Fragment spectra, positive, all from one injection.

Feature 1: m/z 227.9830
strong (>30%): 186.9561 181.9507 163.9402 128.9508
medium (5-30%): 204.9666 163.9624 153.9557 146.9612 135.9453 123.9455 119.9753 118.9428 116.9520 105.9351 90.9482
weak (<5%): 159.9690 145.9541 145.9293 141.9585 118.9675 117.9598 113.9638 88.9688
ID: Reads as inorganic or metal-containing ion. (p = 0.80). Eluted at 360 s.

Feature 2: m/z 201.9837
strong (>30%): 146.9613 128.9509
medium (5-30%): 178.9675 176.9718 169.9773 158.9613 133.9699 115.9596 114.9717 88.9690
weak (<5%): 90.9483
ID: Reads as inorganic or metal-containing ion. (p = 0.80). Eluted at 347 s.

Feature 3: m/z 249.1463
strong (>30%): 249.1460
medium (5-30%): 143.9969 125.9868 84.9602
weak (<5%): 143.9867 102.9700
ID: Composition C13H22NaO3+; not identified further. Another ion of the same compound would help confirm this. Eluted at 341 s.

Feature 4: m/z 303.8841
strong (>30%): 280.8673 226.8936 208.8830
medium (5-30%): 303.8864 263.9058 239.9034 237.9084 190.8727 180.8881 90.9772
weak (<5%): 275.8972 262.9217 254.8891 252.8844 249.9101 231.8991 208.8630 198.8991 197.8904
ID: Reads as inorganic or metal-containing ion. (p = 0.80). Eluted at 358 s.

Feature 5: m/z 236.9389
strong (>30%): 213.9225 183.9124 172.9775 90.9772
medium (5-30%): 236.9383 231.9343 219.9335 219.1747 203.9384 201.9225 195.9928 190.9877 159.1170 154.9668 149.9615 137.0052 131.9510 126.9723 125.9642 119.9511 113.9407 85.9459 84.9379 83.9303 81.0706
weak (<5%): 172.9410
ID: Reads as inorganic or metal-containing ion. (p = 0.80). Eluted at 352 s.

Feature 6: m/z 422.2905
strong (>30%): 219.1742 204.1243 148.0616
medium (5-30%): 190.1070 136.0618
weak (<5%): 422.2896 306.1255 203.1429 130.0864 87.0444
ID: Composition C24H40NO5+; not identified further. This scan alone may not settle the call. Eluted at 348 s.

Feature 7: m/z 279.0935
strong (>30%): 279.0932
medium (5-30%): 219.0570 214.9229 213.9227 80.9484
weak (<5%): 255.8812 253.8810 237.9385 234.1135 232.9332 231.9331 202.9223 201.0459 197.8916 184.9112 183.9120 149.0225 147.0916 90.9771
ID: Composition C18H16OP+; not identified further. This scan alone may not settle the call. Eluted at 352 s.

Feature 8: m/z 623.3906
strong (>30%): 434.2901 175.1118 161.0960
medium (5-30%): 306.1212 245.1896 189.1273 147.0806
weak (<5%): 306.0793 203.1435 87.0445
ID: Candidate ion formulas, none certain: C33H55N2O9+ (97% of fragment height). Eluted at 356 s.

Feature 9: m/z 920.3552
strong (>30%): 281.1023 [C14H17O6+] 193.0494 [C10H9O4+] 149.0233 [C8H5O3+] 89.0602 [C4H9O2+]
medium (5-30%): 473.1446 [C24H25O10+] 325.1257 306.1657 306.1350 [C16H20NO5+] 306.1001 237.0749 177.1117 [C8H17O4+] 133.0859 [C6H13O3+]
weak (<5%): 372.0016 107.9224 100.0934 83.0133
ID: Ion C44H58NO20+, likely [M+NH4]+ of C44H54O20; structure open. (p = 0.73). Eluted at 361 s.

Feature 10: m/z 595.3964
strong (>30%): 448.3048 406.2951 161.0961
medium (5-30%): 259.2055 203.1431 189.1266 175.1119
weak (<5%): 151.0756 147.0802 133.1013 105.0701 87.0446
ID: Candidate ion formulas, none certain: C32H55N2O8+ (83% of fragment height). Eluted at 351 s.

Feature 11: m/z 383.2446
strong (>30%): 276.1704 [C15H22N3O2+ (piece *C(=O)NCCCCCCNC(=O)NCc1ccccc1)] 143.1179 [C7H15N2O+] 91.0547 [C7H7+ benzyl/tropylium]
medium (5-30%): 250.1914 [C14H24N3O+ (piece *NCCCCCCNC(=O)NCc1ccccc1)] 126.0919 [C7H12NO+] 108.0811 [C7H10N+ (piece *NCc1ccccc1)]
weak (<5%): 383.2453 [C22H31N4O2+ precursor] 306.1557 117.1388
ID: [M+H]+ of C22H30N4O2, probably 1-benzyl-3-[6-(benzylcarbamoylamino)hexyl]urea, O=C(NCCCCCCNC(=O)NCc1ccccc1)NCc1ccccc1. (p = 0.74). Eluted at 340 s.
Structure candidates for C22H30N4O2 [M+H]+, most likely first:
- 1-benzyl-3-[6-(benzylcarbamoylamino)hexyl]urea, O=C(NCCCCCCNC(=O)NCc1ccccc1)NCc1ccccc1: 0.74
- none of these: 0.26

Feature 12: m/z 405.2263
strong (>30%): 405.2259 [C22H30N4NaO2+ precursor]
medium (5-30%): 298.1522 [C15H21N3NaO2+] 272.1726 [C14H23N3NaO+]
weak (<5%): 328.0143 216.1422 216.1235 [C11H17N2NaO+•] 164.0930 139.1204 [C6H16N2Na+] 87.0449 [C4H7O2+]
ID: Ion C22H30N4NaO2+, likely [M+Na]+ of C22H30N4O2; structure open. Likely class: Benzene and substituted derivatives. (p = 0.88). Eluted at 342 s.
Structure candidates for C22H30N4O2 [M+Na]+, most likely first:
- 1-benzyl-3-[6-(benzylcarbamoylamino)hexyl]urea, O=C(NCCCCCCNC(=O)NCc1ccccc1)NCc1ccccc1: 0.13
- Cc1ccc(NC(=O)NCCCCCCNC(=O)Nc2ccc(C)cc2)cc1: 0.11
- none of these: 0.76

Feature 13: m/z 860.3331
strong (>30%): 473.1407 [C31H21O5+] 193.0495 [C10H9O4+] 149.0233 [C8H5O3+] 89.0602 [C4H9O2+]
medium (5-30%): 325.1290 [C16H21O7+] 296.7902 281.1006 237.0772 [C12H13O5+] 133.0857 [C6H13O3+]
ID: Best ion formula, uncertain: C42H54NO18+. (p = 0.53). Eluted at 359 s.

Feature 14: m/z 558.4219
strong (>30%): 175.1329 [C9H19O3+] 117.0912 [C6H13O2+]
medium (5-30%): 306.2891 306.1651 306.1289 306.0854 294.9556 291.2142 288.2661 233.1750 [C12H25O4+] 232.2840 115.0758 [C6H11O2+] 101.0959 [C6H13O+]
weak (<5%): 167.8494 145.9627 96.0228
ID: Tentatively PPG (9), CC(O)COC(C)COC(C)COC(C)COC(C)COC(C)COC(C)COC(C)COC(C)CO (C27H56O10, [M+NH4]+). (p = 0.64). Eluted at 347 s.
Structure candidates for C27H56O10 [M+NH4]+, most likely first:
- PPG (9), CC(O)COC(C)COC(C)COC(C)COC(C)COC(C)COC(C)COC(C)COC(C)CO: 0.64
- none of these: 0.36

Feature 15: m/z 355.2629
strong (>30%): 355.2629 [C24H35O2+ precursor]
medium (5-30%): 319.2411 [C24H31+ (loss of 2 H2O)] 313.8840 308.8998 306.1502 306.1182 245.1529 [C16H21O2+] 241.1949 [C18H25+] 227.1794 [C17H23+] 218.8671 213.1640 [C16H21+] 209.1322 [C16H17+] 185.1327 [C14H17+] 173.1329 [C13H17+] 159.1168 [C12H15+] 147.1165 [C11H15+] 145.1015 [C11H13+] 137.0458 133.1013 [C10H13+] 131.0853 [C10H11+] 121.1011 [C9H13+] 119.0853 [C9H11+] 105.0705 [C8H9+] 93.0703 [C7H9+] 81.0705 [C6H9+]
weak (<5%): 306.0830 227.1424 [C16H19O+] 157.1006 [C12H13+]
ID: Ion C24H35O2+, likely [M+H-2H2O]+ of C24H38O4; structure open. (p = 0.82). Eluted at 360 s.
Structure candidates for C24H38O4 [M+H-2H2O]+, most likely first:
- 7alpha,12alpha-Dihydroxy-5beta-chol-2-en-24-oic Acid, CC(CCC(=O)O)C1CCC2C3C(O)CC4CC=CCC4(C)C3CC(O)C12C: 0.06
- Apocholic acid, CC(CCC(=O)O)C1CCC2=C3CCC4CC(O)CCC4(C)C3CC(O)C21C: 0.06
- none of these: 0.88

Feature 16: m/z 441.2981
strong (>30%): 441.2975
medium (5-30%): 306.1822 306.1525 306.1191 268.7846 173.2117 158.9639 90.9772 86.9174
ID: Best ion formula, uncertain: C26H42NaO4+. This scan alone may not settle the call. Eluted at 350 s.

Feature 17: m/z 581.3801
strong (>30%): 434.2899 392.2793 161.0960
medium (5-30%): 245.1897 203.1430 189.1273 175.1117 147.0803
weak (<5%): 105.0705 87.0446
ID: Candidate ion formulas, none certain: C31H53N2O8+ (100% of fragment height). Assuming C31H53N2O8+: assigned ions: 434.2899 C25H40NO5+, 392.2793 C23H38NO4+, 245.1897 C17H25O+, 203.1430 C14H19O+, 189.1273 C13H17O+, 175.1117 C12H15O+, 161.0960 C11H13O+, 147.0803 C10H11O+. Eluted at 348 s.

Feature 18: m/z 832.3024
strong (>30%): 473.1444 [C24H25O10+] 193.0495 [C10H9O4+] 149.0233 [C8H5O3+] 89.0602 [C4H9O2+]
medium (5-30%): 281.1019 [C14H17O6+] 237.0757 [C12H13O5+] 133.0860 [C6H13O3+]
weak (<5%): 709.2094 325.1290
ID: Ion C40H50NO18+, likely [M+NH4]+ of C40H46O18; structure open. (p = 0.83). Eluted at 358 s.
Structure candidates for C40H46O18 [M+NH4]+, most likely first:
- O=C(OCCOCCO)c1ccc(C(=O)OCCOCCOC(=O)c2ccc(C(=O)OCCOCCOC(=O)c3ccc(C(=O)OCCOCCO)cc3)cc2)cc1: 0.10
- O=C(OCCOCCO)c1ccccc1C(=O)OCCOCCOC(=O)c1ccccc1C(=O)OCCOCCOC(=O)c1ccccc1C(=O)OCCOCCO (in silico): 0.06
- O=C(OCCOCCOCCO)c1ccccc1C(=O)OCCOC(=O)c1ccccc1C(=O)OCCOC(=O)c1ccccc1C(=O)OCCOCCOCCO (in silico): 0.03
- none of these: 0.81

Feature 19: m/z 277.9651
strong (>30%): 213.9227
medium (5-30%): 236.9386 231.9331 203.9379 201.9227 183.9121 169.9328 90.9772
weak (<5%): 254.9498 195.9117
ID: Reads as inorganic or metal-containing ion. (p = 0.80). Eluted at 342 s.

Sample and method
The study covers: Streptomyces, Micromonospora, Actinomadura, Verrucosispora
Acquired on: Q Exactive
Extract: ethyl acetate
Time: 7 days
Medium: medium A1
Material: bacterial culture crude extract
Method: Q Exactive, C18, positive mode
Strain: PTE-062
Data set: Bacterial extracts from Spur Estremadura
